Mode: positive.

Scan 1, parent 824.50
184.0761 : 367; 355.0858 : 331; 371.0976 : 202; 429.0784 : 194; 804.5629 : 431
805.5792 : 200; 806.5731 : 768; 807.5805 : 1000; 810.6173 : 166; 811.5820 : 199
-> Reads as siloxane background ion. A better scan would help confirm this. Eluted at 22.9 min.

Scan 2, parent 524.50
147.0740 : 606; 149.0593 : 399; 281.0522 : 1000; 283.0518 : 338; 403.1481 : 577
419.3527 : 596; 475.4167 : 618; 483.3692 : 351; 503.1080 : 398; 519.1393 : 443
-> Reads as siloxane background ion. A better scan would help confirm this. Eluted at 22.9 min.

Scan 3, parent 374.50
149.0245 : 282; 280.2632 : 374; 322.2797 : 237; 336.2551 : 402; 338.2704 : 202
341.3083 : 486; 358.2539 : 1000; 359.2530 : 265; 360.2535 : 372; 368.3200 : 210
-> Reads as siloxane background ion. A better scan would help confirm this. Eluted at 22.9 min.

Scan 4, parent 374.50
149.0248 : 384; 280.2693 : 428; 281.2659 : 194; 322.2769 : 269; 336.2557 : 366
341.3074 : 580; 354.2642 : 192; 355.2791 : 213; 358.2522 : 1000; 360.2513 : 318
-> Reads as siloxane background ion. A better scan would help confirm this. Eluted at 22.9 min.

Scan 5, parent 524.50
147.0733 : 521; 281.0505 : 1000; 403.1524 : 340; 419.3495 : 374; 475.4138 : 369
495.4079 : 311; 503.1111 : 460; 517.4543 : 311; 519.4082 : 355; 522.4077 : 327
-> Reads as siloxane background ion. A better scan would help confirm this. Eluted at 22.9 min.

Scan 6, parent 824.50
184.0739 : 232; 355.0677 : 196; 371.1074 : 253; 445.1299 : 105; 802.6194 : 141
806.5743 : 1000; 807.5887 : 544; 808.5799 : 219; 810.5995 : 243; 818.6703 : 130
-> Reads as siloxane background ion. A better scan would help confirm this. Eluted at 22.8 min.

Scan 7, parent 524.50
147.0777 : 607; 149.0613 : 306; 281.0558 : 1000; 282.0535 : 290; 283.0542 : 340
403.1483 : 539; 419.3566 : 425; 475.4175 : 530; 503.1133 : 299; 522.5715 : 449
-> Reads as siloxane background ion. A better scan would help confirm this. Eluted at 22.8 min.

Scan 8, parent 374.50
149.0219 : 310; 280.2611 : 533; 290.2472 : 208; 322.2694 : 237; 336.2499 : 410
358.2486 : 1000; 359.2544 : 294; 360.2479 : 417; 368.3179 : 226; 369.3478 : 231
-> Reads as siloxane background ion. A better scan would help confirm this. Eluted at 22.9 min.

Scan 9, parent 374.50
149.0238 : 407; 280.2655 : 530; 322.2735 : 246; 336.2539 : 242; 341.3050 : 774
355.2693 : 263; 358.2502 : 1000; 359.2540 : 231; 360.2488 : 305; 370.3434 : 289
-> Reads as siloxane background ion. A better scan would help confirm this. Eluted at 23.0 min.

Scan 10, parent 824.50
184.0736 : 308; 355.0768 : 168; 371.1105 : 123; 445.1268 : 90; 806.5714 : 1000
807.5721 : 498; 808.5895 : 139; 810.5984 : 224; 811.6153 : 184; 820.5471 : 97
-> Reads as siloxane background ion. A better scan would help confirm this. Eluted at 22.8 min.

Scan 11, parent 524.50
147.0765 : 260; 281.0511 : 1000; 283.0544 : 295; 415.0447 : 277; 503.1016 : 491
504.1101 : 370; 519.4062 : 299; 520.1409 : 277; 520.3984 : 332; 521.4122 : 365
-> Reads as siloxane background ion. A better scan would help confirm this. Eluted at 23.0 min.

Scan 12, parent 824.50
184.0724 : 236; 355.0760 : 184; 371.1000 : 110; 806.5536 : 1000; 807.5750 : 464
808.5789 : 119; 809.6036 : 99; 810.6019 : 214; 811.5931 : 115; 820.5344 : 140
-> Reads as siloxane background ion. A better scan would help confirm this. Eluted at 22.9 min.

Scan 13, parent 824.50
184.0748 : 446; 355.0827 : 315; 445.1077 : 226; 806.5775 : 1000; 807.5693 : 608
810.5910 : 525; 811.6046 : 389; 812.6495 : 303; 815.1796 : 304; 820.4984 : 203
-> Reads as siloxane background ion. A better scan would help confirm this. Eluted at 22.9 min.

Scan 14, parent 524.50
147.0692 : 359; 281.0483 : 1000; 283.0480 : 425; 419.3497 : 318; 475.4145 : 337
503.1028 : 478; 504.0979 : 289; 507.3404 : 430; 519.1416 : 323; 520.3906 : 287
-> Reads as siloxane background ion. A better scan would help confirm this. Eluted at 22.9 min.

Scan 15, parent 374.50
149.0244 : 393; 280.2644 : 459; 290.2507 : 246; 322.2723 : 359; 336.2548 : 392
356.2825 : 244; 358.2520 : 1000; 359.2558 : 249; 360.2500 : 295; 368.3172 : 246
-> Reads as siloxane background ion. A better scan would help confirm this. Eluted at 22.9 min.

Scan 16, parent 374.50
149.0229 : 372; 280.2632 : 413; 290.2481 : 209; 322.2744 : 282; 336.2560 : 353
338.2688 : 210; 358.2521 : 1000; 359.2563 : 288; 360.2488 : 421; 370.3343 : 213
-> Reads as siloxane background ion. A better scan would help confirm this. Eluted at 22.9 min.

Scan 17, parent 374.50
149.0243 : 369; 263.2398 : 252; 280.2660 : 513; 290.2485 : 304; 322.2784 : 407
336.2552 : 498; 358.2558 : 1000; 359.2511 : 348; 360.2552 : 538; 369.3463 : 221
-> Reads as siloxane background ion. A better scan would help confirm this. Eluted at 22.9 min.

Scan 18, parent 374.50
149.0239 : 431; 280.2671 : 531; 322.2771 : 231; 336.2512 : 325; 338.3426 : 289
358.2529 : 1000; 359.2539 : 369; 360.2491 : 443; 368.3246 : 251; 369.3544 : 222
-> Reads as siloxane background ion. A better scan would help confirm this. Eluted at 22.8 min.

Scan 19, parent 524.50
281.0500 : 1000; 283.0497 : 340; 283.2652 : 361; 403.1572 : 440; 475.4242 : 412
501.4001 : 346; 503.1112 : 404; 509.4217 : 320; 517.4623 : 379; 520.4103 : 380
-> Reads as siloxane background ion. A better scan would help confirm this. Eluted at 22.9 min.

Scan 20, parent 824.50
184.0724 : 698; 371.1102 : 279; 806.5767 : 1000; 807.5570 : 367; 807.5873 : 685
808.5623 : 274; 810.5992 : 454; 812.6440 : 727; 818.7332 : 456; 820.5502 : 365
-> Reads as siloxane background ion. A better scan would help confirm this. Eluted at 22.9 min.

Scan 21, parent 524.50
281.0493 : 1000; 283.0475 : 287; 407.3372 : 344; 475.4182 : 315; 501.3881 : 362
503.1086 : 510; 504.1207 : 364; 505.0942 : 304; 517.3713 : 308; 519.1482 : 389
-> Reads as siloxane background ion. A better scan would help confirm this. Eluted at 22.9 min.

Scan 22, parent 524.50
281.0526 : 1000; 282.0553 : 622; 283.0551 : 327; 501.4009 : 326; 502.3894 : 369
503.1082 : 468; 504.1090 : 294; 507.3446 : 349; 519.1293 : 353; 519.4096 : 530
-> Reads as siloxane background ion. A better scan would help confirm this. Eluted at 23.0 min.

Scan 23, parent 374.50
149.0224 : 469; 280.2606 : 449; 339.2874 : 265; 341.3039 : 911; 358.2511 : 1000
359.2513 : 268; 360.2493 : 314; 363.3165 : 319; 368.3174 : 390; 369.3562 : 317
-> Reads as siloxane background ion. A better scan would help confirm this. Eluted at 23.0 min.

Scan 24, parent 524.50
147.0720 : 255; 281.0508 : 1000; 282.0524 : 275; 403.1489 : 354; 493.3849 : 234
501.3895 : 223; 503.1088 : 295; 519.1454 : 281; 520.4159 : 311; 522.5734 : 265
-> Reads as siloxane background ion. A better scan would help confirm this. Eluted at 22.9 min.

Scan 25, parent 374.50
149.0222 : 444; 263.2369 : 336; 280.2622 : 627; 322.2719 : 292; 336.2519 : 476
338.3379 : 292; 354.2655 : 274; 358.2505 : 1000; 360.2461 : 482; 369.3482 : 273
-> Reads as siloxane background ion. A better scan would help confirm this. Eluted at 22.9 min.

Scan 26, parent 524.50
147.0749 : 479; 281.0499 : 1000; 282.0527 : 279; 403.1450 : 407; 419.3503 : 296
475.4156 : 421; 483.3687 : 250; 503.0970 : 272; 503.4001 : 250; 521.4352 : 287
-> Reads as siloxane background ion. A better scan would help confirm this. Eluted at 22.9 min.

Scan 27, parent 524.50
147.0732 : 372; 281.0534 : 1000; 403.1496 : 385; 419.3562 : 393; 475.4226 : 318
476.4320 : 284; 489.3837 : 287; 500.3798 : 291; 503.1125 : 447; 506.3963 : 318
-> Reads as siloxane background ion. A better scan would help confirm this. Eluted at 22.9 min.

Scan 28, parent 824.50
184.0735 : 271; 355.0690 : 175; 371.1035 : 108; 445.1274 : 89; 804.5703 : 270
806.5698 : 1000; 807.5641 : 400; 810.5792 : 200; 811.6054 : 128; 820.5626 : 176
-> Reads as siloxane background ion. A better scan would help confirm this. Eluted at 22.9 min.

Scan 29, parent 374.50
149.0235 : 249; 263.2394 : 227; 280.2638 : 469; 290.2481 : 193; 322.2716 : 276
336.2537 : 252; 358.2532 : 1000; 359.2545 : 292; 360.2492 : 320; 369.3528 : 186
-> Reads as siloxane background ion. A better scan would help confirm this. Eluted at 22.9 min.

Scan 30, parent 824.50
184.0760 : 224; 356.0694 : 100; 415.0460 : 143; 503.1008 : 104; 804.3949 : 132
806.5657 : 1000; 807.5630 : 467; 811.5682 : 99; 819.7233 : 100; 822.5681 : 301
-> Reads as siloxane background ion. A better scan would help confirm this. Eluted at 22.9 min.

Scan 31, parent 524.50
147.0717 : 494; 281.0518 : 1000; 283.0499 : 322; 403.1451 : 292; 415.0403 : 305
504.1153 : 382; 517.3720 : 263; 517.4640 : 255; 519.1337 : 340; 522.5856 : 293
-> Reads as siloxane background ion. A better scan would help confirm this. Eluted at 23.0 min.

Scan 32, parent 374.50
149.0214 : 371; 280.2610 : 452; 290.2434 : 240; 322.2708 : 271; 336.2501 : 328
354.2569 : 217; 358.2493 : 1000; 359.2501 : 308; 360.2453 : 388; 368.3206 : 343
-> Reads as siloxane background ion. A better scan would help confirm this. Eluted at 22.9 min.

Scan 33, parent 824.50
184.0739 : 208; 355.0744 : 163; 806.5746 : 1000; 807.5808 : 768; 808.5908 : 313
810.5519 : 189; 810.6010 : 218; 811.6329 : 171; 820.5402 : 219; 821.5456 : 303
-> Reads as siloxane background ion. A better scan would help confirm this. Eluted at 22.9 min.

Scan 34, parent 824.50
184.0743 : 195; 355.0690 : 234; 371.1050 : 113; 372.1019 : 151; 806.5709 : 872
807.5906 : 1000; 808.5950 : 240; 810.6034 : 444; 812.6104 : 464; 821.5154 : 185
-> Reads as siloxane background ion. A better scan would help confirm this. Eluted at 22.9 min.

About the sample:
Organism or sample type: Homo sapiens
Instrument: TripleTOF 5600+
Run details: material: serum; clinical group: NASH without carcinoma; method: SWATH positive mode
Dataset: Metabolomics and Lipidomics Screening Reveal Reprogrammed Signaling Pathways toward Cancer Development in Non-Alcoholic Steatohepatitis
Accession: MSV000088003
